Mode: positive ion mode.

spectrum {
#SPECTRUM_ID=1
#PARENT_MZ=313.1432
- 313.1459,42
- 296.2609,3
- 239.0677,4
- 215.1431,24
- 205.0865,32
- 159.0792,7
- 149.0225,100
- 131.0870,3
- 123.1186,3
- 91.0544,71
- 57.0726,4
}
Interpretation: [M+H]+ of C19H20O4; probably Benzyl butyl phthalate, CCCCOC(=O)c1ccccc1C(=O)OCc1ccccc1 or a near isomer. Class: Benzene and substituted derivatives. Estimated probability 0.80. Retention time: 65 s.
Chance of each structure for C19H20O4 [M+H]+: Benzyl butyl phthalate, CCCCOC(=O)c1ccccc1C(=O)OCc1ccccc1: 44% | not listed: 56%
Annotated peaks: 313.1459 C19H21O4+ precursor | 215.1431 C15H19O+ (C4H2O3 lost) | 205.0865 C12H13O3+ | 149.0225 C8H5O3+ | 91.0544 C7H7+

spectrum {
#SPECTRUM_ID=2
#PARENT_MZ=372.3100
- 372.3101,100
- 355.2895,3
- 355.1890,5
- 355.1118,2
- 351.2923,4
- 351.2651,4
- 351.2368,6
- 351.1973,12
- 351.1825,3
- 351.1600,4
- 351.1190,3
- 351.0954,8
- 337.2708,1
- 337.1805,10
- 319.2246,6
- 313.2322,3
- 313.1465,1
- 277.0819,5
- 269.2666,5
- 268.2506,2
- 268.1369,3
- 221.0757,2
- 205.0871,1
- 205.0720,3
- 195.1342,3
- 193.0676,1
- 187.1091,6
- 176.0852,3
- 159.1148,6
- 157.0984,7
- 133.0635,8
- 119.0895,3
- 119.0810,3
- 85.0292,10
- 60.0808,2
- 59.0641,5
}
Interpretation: Best ion formula, uncertain: C21H42NO4+. Retention time: 66 s.

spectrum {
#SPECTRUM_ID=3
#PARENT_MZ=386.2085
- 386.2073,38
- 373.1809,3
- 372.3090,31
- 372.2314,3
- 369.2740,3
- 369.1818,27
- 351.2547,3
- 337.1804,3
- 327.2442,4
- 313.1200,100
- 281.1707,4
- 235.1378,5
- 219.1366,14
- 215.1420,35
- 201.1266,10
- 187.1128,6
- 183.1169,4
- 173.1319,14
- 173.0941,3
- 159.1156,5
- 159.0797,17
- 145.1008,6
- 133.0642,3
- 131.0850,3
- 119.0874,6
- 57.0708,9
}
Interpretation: Best ion formula, uncertain: C21H28N3O4+. A better scan would help confirm this. Estimated probability 0.72. Retention time: 66 s.
Annotated peaks: 386.2073 C21H28N3O4+ precursor | 369.1818 C21H25N2O4+ (NH3 lost) | 313.1200 C17H17N2O4+ (C4H11N lost) | 219.1366 C12H17N3O+• | 187.1128 C13H15O+ | 173.1319 C13H17+ | 145.1008 C11H13+ | 57.0708 C4H9+

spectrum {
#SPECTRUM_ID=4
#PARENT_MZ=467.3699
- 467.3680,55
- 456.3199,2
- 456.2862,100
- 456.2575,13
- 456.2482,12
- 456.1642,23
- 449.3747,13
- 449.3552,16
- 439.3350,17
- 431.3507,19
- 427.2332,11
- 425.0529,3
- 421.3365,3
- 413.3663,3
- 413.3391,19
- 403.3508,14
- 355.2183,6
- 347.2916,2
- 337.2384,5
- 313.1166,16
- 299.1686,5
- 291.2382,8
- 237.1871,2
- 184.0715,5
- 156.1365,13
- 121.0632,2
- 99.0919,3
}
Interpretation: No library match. No confident formula. Losses from the precursor: 2 H2O to 431.3507, 3 H2O to 413.3391. Retention time: 66 s.

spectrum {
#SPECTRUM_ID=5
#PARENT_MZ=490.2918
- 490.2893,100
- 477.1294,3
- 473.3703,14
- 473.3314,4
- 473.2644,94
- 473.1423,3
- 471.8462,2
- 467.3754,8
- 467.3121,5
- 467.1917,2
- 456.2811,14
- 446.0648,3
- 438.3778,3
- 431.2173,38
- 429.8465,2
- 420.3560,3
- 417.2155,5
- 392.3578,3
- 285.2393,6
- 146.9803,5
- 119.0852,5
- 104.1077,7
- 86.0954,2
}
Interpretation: Tentatively the lipid LPC 14:0 (C22H46NO7P, [M+Na]+). A better scan would help confirm this. Estimated probability 0.67. Retention time: 66 s.
Annotated peaks: 490.2893 C22H46NNaO7P+ precursor | 473.2644 C22H43NaO7P+ (NH3 lost) | 431.2173 C19H37NaO7P+ (C3H9N lost) | 119.0852 C9H11+ | 104.1077 C5H14NO+

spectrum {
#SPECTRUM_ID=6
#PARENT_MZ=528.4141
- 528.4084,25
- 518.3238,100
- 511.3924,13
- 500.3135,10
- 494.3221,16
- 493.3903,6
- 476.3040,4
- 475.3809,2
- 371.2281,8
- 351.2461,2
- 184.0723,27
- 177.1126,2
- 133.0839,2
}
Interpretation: Best ion formula, uncertain: C26H58NO9+. Some main peaks are unassigned, so the spectrum may be mixed. Retention time: 67 s.

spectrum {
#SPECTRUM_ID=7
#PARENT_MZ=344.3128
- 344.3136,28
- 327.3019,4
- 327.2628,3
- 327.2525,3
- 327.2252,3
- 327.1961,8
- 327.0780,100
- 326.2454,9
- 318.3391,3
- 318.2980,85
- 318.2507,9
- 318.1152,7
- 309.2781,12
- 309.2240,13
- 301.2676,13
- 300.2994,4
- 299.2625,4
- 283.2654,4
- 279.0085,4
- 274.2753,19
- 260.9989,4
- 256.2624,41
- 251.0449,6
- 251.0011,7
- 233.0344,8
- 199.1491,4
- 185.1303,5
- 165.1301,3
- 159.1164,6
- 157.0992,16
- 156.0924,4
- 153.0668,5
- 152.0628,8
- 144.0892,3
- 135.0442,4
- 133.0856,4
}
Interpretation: Best ion formula, uncertain: C20H42NO3+. A better scan would help confirm this. Retention time: 68 s.

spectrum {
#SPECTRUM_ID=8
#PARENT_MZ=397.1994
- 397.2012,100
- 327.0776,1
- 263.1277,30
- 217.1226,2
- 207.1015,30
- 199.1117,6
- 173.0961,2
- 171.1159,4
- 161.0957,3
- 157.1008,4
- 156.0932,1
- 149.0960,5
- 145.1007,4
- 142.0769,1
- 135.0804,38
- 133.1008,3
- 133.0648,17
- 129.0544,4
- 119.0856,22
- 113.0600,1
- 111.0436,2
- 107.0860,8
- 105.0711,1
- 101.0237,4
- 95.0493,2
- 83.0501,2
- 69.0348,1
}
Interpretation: Best ion formula, uncertain: C24H29O5+. Estimated probability 0.58. Retention time: 69 s.
Chance of each structure for C24H30O6 [M+H-H2O]+: Dimethyldibenzylidene sorbitol, Cc1ccc(C2OC3COC(c4ccc(C)c(C)c4)OC3C(C(O)CO)O2)cc1C: 10% | Cc1cc(C)cc(C2OC3COC(c4cc(C)cc(C)c4)OC3C(C(O)CO)O2)c1: 3% | not listed: 87%
Annotated peaks: 397.2012 C24H29O5+ precursor | 263.1277 C15H19O4+ | 217.1226 C14H17O2+ | 207.1015 C12H15O3+ | 199.1117 C14H15O+ | 173.0961 C12H13O+ | 161.0957 C11H13O+ | 157.1008 C12H13+ | 149.0960 C10H13O+ | 145.1007 C11H13+ | 135.0804 C9H11O+ | 133.1008 C10H13+ | 133.0648 C9H9O+ | 129.0544 C6H9O3+ | 119.0856 C9H11+ | 111.0436 C6H7O2+ | 107.0860 C8H11+ | 101.0237 C4H5O3+ | 95.0493 C6H7O+

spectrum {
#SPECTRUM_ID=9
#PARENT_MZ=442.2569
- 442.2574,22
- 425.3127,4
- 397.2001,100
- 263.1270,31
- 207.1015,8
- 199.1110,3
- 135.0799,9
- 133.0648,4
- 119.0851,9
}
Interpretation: Best ion formula, uncertain: C26H36NO5+. May be an in-source fragment. Estimated probability 0.82. Retention time: 69 s.
Annotated peaks: 442.2574 C26H36NO5+ precursor | 397.2001 C24H29O5+ (C2H7N lost) | 263.1270 C15H19O4+ | 207.1015 C12H15O3+ | 135.0799 C9H11O+ | 119.0851 C9H11+

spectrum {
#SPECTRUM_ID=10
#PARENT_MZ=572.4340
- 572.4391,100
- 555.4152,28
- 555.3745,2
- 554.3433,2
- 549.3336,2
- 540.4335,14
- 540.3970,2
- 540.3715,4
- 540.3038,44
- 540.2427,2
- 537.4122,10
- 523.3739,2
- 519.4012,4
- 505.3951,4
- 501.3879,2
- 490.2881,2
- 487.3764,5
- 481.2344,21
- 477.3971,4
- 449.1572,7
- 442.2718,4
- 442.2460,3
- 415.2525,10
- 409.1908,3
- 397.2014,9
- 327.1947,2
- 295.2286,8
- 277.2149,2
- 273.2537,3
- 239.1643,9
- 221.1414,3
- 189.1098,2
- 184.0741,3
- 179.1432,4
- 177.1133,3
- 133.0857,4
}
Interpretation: Best ion formula, uncertain: C28H62NO10+. A better scan would help confirm this. Retention time: 70 s.

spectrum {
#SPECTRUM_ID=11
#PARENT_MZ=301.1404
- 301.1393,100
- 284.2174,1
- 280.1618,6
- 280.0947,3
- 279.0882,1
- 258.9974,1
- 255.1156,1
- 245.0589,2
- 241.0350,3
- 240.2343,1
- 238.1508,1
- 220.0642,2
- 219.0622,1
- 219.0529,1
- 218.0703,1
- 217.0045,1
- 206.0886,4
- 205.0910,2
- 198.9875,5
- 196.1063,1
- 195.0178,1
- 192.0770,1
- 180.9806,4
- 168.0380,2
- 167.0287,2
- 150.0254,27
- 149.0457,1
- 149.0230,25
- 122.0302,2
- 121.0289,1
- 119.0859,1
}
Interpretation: Ion C16H22NaO4+, likely [M+Na]+ of C16H22O4; structure open. Retention time: 71 s.

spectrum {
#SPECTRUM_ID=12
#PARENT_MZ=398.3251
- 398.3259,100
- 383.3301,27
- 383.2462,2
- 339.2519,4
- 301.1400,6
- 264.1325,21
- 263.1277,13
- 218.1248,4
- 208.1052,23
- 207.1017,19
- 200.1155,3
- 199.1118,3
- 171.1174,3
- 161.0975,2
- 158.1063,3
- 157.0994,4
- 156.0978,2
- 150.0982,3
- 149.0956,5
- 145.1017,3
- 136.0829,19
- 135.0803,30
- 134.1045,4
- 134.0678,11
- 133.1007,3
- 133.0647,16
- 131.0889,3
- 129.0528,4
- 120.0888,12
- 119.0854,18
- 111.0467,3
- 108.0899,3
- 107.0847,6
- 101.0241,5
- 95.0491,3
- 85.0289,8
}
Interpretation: Best ion formula, uncertain: C23H44NO4+. Retention time: 71 s.

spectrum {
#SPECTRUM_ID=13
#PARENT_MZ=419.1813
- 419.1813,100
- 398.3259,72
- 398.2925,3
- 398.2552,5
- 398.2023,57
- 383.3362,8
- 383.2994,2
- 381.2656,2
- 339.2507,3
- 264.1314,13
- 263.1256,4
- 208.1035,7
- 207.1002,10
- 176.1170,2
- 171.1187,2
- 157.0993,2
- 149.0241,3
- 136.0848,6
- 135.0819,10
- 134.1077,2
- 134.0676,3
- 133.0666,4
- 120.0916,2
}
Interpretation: Best ion formula, uncertain: C24H28NaO5+. Some main peaks are unassigned, so the spectrum may be mixed. Retention time: 71 s.

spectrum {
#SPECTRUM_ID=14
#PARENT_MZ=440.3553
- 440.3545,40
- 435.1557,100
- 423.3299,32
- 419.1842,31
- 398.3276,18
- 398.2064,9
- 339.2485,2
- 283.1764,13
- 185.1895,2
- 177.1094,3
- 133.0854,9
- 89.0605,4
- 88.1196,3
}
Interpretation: Best ion formula, uncertain: C22H50NO7+. A better scan would help confirm this. Some main peaks are unassigned, so the spectrum may be mixed. Retention time: 71 s.

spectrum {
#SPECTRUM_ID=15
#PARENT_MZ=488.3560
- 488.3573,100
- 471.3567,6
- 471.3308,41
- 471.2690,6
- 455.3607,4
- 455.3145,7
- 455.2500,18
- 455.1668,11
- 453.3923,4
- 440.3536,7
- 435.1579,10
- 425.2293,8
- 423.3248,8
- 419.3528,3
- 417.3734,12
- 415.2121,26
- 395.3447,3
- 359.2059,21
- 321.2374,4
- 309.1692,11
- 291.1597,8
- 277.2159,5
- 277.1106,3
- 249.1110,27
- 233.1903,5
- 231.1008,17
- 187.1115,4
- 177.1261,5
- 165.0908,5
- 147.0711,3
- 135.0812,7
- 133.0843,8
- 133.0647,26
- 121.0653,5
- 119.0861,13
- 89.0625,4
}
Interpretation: [M+NH4]+ of C26H46O7, probably CC(C)(C)CC(C)(C)c1ccc(OCCOCCOCCOCCOCCOCCO)cc1. Class: Benzene and substituted derivatives. A better scan would help confirm this. Estimated probability 0.72. Retention time: 72 s.
Chance of each structure for C26H46O7 [M+NH4]+: CC(C)(C)CC(C)(C)c1ccc(OCCOCCOCCOCCOCCOCCO)cc1: 72% | not listed: 28%
Annotated peaks: 488.3573 C26H50NO7+ precursor | 471.3308 C26H47O7+ (NH3 lost) | 359.2059 C18H31O7+ (piece *c1ccc(OCCOCCOCCOCCOCCOCCO)cc1) | 249.1110 C14H17O4+ | 233.1903 C16H25O+ (piece *CCOc1ccc(C(C)(C)CC(C)(C)C)cc1) | 231.1008 C14H15O3+ | 187.1115 C13H15O+ | 165.0908 C10H13O2+ | 135.0812 C9H11O+ | 133.0647 C9H9O+ | 121.0653 C8H9O+ | 119.0861 C9H11+

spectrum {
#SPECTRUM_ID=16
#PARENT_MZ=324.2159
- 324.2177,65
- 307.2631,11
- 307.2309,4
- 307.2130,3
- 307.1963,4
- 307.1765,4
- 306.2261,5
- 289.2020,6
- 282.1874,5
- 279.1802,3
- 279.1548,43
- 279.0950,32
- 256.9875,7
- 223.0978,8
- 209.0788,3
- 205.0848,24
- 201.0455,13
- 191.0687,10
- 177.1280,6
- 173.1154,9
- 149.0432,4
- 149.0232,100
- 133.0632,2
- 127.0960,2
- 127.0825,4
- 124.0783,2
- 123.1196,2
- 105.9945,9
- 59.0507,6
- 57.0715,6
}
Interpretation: Composition C18H30NO4+; not identified further. A better scan would help confirm this. Retention time: 73 s.

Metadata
Preparation in this study: Plasma from 10-month-old offspring analysed by untargeted QTOF LC-MS; pooled plasma, experiment pool and lipid standard runs included.
This injection: run type: pooled QC
Data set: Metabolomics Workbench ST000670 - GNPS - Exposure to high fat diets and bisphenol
